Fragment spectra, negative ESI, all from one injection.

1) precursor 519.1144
strong (>30%): 121.029 [C7H5O2-] 165.019 [C8H5O4-]
medium (5-30%): 78.959 191.056 [C7H11O6-]
Interpretation: C24H23O13-; most likely C24H24O13 as [M-H]-. No structure assigned. (p = 0.77). Collision energy 27.5.

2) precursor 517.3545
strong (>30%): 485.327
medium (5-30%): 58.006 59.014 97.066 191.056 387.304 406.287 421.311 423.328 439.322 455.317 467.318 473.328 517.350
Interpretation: Fragments with one fitting formula: 97.066 C6H9O-, 59.014 C2H3O2-. No confident formula. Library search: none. Collision energy 27.5.

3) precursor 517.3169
strong (>30%): 517.317 [C30H45O7- precursor]
medium (5-30%): 57.034 [C3H5O-] 71.050 [C4H7O-] 349.254 [C25H33O-] 367.265 [C25H35O2-] 453.301 [C29H41O4-] 455.320 499.307 [C30H43O6-]
weak (<5%): 59.014 [C2H3O2-] 61.988 337.255 353.250 [C24H33O2-] 397.275 [C26H37O3-] 407.297
Interpretation: Best ion formula, uncertain: C30H45O7-. (p = 0.80). Collision energy 27.5.

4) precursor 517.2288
strong (>30%): 191.056 [C7H11O6-]
medium (5-30%): 59.014 [C2H3O2-] 71.014 [C3H3O2-] 85.029 [C4H5O2-] 89.024 [C3H5O3-] 93.034 [C6H5O-] 101.024 [C4H5O3-] 135.045 [C8H7O2-] 153.092 [C9H13O2-] 205.123 [C13H17O2-] 255.103 [C16H15O3-] 281.082 [C17H13O4-] 325.072 517.228 [C24H37O12- precursor]
Interpretation: Best ion formula, uncertain: C24H37O12-. (p = 0.83). Collision energy 27.5.

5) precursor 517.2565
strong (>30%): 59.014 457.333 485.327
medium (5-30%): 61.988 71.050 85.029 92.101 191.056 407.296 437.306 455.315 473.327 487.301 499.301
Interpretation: Fragments with one fitting formula: 85.029 C4H5O2-, 71.050 C4H7O-, 59.014 C2H3O2-. No confident formula. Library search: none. Collision energy 27.5.

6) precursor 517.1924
strong (>30%): 59.014 [C2H3O2-] 71.014 [C3H3O2-] 89.024 [C3H5O3-] 96.960 148.053 [C9H8O2-•] 191.056 [C7H11O6-] 293.088 [C11H17O9-]
medium (5-30%): 85.029 [C4H5O2-] 116.929 125.024 [C6H5O3-] 131.035 [C5H7O4-] 135.045 [C8H7O2-] 163.076 [C10H11O2-] 179.035 [C9H7O4-]
Interpretation: C23H33O13-; most likely C22H32O11 as [M+HCOO]-. No structure assigned. (p = 0.73). Collision energy 27.5.

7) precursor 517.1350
strong (>30%): 191.056 [C7H11O6-] 219.030 [C11H7O5-] 325.071 [C18H13O6-]
medium (5-30%): 59.014 [C2H3O2-] 85.029 [C4H5O2-] 87.008 [C3H3O3-] 93.034 [C6H5O-] 109.029 [C6H5O2-] 145.030 [C9H5O2-] 146.037 [C9H6O2-•] 147.045 [C9H7O2-] 175.040 [C10H7O3-] 218.022 [C11H6O5-•] 517.133 [C25H25O12- precursor]
Interpretation: Best ion formula, uncertain: C25H25O12-. (p = 0.59). Collision energy 27.5.

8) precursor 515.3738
strong (>30%): 455.353 [C30H47O3-]
Interpretation: Best ion formula, uncertain: C32H51O5-. (p = 0.52). Collision energy 27.5.

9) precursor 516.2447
strong (>30%): 61.988
weak (<5%): 59.014 [C2H3O2-]
Interpretation: Best ion formula, uncertain: C24H38NO11-. (p = 0.65). Collision energy 27.5.

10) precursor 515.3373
strong (>30%): 59.014 [C2H3O2-]
weak (<5%): 515.336 [C31H47O6- precursor]
Interpretation: Best ion formula, uncertain: C31H47O6-. (p = 0.81). Collision energy 27.5.

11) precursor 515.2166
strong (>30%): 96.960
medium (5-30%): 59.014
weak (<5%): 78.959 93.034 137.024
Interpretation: Fragments with one fitting formula: 59.014 C2H3O2-. Ranked ion formulas (unconfirmed): C22H35N4O8S- (score 0.21, explains 92%). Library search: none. Collision energy 27.5.

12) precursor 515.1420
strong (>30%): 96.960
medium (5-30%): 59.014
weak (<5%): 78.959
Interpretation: Fragments with one fitting formula: 59.014 C2H3O2-. Ranked ion formulas (unconfirmed): C24H27N4O5S2- (score 0.22, explains 85%). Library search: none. Collision energy 27.5.

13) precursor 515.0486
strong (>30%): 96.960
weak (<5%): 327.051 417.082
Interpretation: Reads as copper adduct ion (CuC17H25N2O10Cl-). (p = 0.54). Collision energy 27.5.

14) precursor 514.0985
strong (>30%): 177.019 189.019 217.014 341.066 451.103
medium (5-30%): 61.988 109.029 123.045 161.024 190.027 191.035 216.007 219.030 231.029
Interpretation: Ranked ion formulas (unconfirmed): C24H20NO12- (score 0.80, explains 98%); C16H26N3O12P2- (score 0.10, explains 98%). If C24H20NO12-: main product ions: 341.066 C18H13O7-, 231.029 C12H7O5-, 219.030 C11H7O5-, 191.035 C10H7O4-, 177.019 C9H5O4-, 161.024 C9H5O3-, 123.045 C7H7O2-, 109.029 C6H5O2-. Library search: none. Collision energy 27.5.

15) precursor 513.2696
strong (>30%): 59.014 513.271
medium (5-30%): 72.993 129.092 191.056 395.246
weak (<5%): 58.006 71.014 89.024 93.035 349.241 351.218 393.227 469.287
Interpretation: Fragments with one fitting formula: 129.092 C7H13O2-, 72.993 C2HO3-, 59.014 C2H3O2-. No confident formula. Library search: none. Collision energy 27.5.

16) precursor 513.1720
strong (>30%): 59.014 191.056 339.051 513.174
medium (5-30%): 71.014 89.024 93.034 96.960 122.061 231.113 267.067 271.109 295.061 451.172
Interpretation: Fragments with one fitting formula: 122.061 C7H8NO-, 93.034 C6H5O-, 89.024 C3H5O3-, 71.014 C3H3O2-, 59.014 C2H3O2-. Possible markers: 93.034 (phenolate), 89.024 (lactate). No confident formula. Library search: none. Collision energy 27.5.

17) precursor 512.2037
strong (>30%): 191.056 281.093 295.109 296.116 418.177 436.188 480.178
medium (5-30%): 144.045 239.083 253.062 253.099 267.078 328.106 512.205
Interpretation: Losses from the precursor: CH4O to 480.178. Ranked ion formulas (unconfirmed): C26H30N3O8- (score 0.08, explains 100%). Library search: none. Collision energy 27.5.

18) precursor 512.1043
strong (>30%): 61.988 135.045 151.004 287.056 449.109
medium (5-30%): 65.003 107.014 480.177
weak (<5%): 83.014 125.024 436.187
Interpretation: Ranked ion formulas (unconfirmed): C21H22NO14- (score 0.88, explains 88%). If C21H22NO14-: peaks explained: 287.056 C15H11O6-, 135.045 C8H7O2-, 125.024 C6H5O3-, 65.003 C4HO-. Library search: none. Collision energy 27.5.

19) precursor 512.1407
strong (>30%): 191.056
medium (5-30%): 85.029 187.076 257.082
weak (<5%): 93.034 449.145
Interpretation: Ranked ion formulas (unconfirmed): C22H26NO13- (score 0.87, explains 97%). Top candidate: [M-H]- of C22H27NO13. If C22H26NO13-: fragment formulas: 257.082 C15H13O4-, 191.056 C7H11O6-, 187.076 C12H11O2-, 85.029 C4H5O2-. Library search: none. Collision energy 27.5.

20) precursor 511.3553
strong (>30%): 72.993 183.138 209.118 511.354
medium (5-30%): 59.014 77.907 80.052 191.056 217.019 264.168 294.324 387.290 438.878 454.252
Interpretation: Fragments with one fitting formula: 72.993 C2HO3-, 59.014 C2H3O2-. No confident formula. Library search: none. Collision energy 27.5.

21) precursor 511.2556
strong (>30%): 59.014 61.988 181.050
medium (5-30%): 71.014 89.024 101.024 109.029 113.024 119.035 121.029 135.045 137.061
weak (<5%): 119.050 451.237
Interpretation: Fragments with one fitting formula: 113.024 C5H5O3-, 109.029 C6H5O2-, 101.024 C4H5O3-, 89.024 C3H5O3-, 71.014 C3H3O2-, 59.014 C2H3O2-. Ranked ion formulas (unconfirmed): C27H35N4O6- (score 0.27, explains 100%). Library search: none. Collision energy 27.5.

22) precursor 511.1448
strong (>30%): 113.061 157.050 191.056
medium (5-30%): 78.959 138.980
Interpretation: Fragments with one fitting formula: 157.050 C7H9O4-, 113.061 C6H9O2-. No confident formula. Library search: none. Collision energy 27.5.

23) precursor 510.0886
strong (>30%): 327.051 [C17H11O7-] 447.093
medium (5-30%): 59.014 [C2H3O2-] 61.988 133.029 [C8H5O2-] 163.040 [C9H7O3-] 191.056 [C7H11O6-] 284.032 [C15H8O6-•] 285.040 [C15H9O6-] 297.040 [C16H9O6-] 298.048 [C16H10O6-•] 299.056 [C16H11O6-] 357.062 [C18H13O8-]
weak (<5%): 175.040 [C10H7O3-]
Interpretation: Best ion formula, uncertain: C21H20NO14-. (p = 0.68). Collision energy 27.5.

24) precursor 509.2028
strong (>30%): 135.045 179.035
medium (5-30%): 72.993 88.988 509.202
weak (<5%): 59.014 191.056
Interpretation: Ranked ion formulas (unconfirmed): C25H33O11- (score 0.61, explains 89%); C26H37O6S2- (score 0.15, explains 89%); C26H29N4O7- (score 0.11, explains 89%). Top candidate: [M-H]- of C25H34O11. If C25H33O11-: fragments: 179.035 C9H7O4-, 135.045 C8H7O2-, 88.988 C2HO4-, 72.993 C2HO3-. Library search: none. Collision energy 27.5.

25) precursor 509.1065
strong (>30%): 109.029 [C6H5O2-] 135.045 [C8H7O2-] 149.061 [C9H9O2-] 189.056 [C11H9O3-] 191.056 [C7H11O6-] 207.066 [C11H11O4-] 413.109 [C18H21O11-]
medium (5-30%): 96.960 161.061 [C10H9O2-] 171.044 [C11H7O2-] 177.056 [C10H9O3-] 221.046 [C11H9O5-] 311.078 [C14H15O8-] 473.130 [C20H25O13-]
Interpretation: C20H26ClO13-; most likely C20H26O13 as [M+Cl]-. No structure assigned. (p = 0.85). Collision energy 27.5.

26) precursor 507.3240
strong (>30%): 471.349 [C30H47O4-]
medium (5-30%): 61.988 92.101 325.183 507.317
Interpretation: C30H48ClO4-; most likely C30H48O4 as [M+Cl]-. No structure assigned. (p = 0.71). Collision energy 27.5.
Possible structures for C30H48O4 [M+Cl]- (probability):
- Maslinic acid, CC1(C)CCC2(C(=O)O)CCC3(C)C(=CCC4C5(C)CC(O)C(O)C(C)(C)C5CCC43C)C2C1: 48%
- Hederagenin, CC1(C)CCC2(C(=O)O)CCC3(C)C(=CCC4C5(C)CCC(O)C(C)(CO)C5CCC43C)C2C1: 10%
- Corosolic acid, CC1CCC2(C(=O)O)CCC3(C)C(=CCC4C5(C)CC(O)C(O)C(C)(C)C5CCC43C)C2C1C: 8%
- not listed: 34%

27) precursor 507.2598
strong (>30%): 59.014 [C2H3O2-] 463.233 [C26H31N4O4-] 471.349 489.252 [C28H33N4O4-]
medium (5-30%): 92.109 97.066 [C6H9O-] 109.029 [C6H5O2-] 125.097 [C8H13O-] 160.016 174.094 175.040 [C10H7O3-] 196.150 209.118 [C12H17O3-] 445.223 [C26H29N4O3-]
Interpretation: Best ion formula, uncertain: C28H35N4O5-. (p = 0.70). Collision energy 27.5.

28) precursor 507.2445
strong (>30%): 88.988 [C2HO4-]
medium (5-30%): 60.993 [CHO3-]
weak (<5%): 59.014 191.056
Interpretation: Best ion formula, uncertain: C23H39O12-. (p = 0.50). Collision energy 27.5.

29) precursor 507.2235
strong (>30%): 57.034 [C3H5O-] 121.029 [C7H5O2-] 179.071 [C10H11O3-] 191.056 [C7H11O6-]
medium (5-30%): 59.014 [C2H3O2-] 61.988 71.014 [C3H3O2-] 85.029 [C4H5O2-] 93.035 [C6H5O-] 109.029 [C6H5O2-] 135.045 [C8H7O2-] 179.035 [C9H7O4-] 507.225 [C26H35O10- precursor]
weak (<5%): 192.059
Interpretation: C26H35O10-; most likely C26H36O10 as [M-H]-. No structure assigned. (p = 0.77). Collision energy 27.5.

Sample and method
Organism listed for the study: Nerium oleander
MS platform: Q Exactive
Project: Reference metabolome of Nerium oleander, several tissues, redundant spectra removed
